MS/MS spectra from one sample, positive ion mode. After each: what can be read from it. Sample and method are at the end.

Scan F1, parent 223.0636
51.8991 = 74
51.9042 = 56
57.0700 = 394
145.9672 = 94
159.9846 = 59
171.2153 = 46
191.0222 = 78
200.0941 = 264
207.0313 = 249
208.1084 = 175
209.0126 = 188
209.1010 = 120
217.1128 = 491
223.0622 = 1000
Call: Likely metal adduct ion. Estimated probability 0.68. Elutes at 12.4 min.

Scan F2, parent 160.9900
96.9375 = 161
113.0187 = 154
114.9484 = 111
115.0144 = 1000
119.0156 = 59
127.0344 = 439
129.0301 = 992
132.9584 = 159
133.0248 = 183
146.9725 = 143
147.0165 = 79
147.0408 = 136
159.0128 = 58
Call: Reads as magnesium adduct ion (MgC7H5OS+). Estimated probability 0.63. Elutes at 12.4 min.

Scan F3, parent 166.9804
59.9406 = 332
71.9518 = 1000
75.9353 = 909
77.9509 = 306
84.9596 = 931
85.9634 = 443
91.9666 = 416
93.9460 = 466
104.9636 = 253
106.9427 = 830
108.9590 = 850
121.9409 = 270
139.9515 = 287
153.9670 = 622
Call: Likely inorganic or metal-containing ion. Estimated probability 0.80. Elutes at 12.4 min.

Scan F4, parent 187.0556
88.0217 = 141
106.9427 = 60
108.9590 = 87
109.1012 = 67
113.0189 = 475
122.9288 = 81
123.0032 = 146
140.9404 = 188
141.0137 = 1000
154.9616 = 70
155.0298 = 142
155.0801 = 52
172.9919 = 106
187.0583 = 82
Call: Mass differences fit CH4O to 155.0298, C2H6O to 141.0137. Elutes at 12.4 min.

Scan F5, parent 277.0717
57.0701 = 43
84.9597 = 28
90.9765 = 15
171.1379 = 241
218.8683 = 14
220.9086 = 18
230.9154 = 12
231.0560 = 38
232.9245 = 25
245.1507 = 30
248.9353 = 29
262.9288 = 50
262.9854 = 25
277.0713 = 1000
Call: No confident match or formula. Elutes at 12.5 min.

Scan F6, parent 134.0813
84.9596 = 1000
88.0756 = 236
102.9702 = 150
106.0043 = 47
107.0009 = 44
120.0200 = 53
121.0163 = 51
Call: Mass differences fit CH2O2 to 88.0756. Best ion formula, uncertain: C5H12NO3+. Another ion of the same compound would help confirm this. Much of the strong signal is not assigned to this ion. Elutes at 12.5 min.

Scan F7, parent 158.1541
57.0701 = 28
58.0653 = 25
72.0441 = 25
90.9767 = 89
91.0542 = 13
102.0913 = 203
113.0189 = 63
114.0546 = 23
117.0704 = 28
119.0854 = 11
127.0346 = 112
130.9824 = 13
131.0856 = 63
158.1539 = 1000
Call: Mass differences fit C4H8 to 102.0913. Fragments: 102.0913 C5H12NO+, 72.0441 C3H6NO+, 58.0653 C3H8N+, 57.0701 C4H9+. Best ion formula, uncertain: C9H20NO+. Elutes at 12.5 min.

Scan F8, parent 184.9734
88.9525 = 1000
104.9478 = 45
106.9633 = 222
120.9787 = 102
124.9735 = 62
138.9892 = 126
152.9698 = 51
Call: Likely inorganic or metal-containing ion. Estimated probability 0.80. Elutes at 12.5 min.

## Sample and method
Organism or sample type: Mus musculus
Instrument: Q Exactive HF
Study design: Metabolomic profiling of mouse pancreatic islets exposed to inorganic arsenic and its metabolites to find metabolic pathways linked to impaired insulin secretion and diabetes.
Material: pancreatic islets
Data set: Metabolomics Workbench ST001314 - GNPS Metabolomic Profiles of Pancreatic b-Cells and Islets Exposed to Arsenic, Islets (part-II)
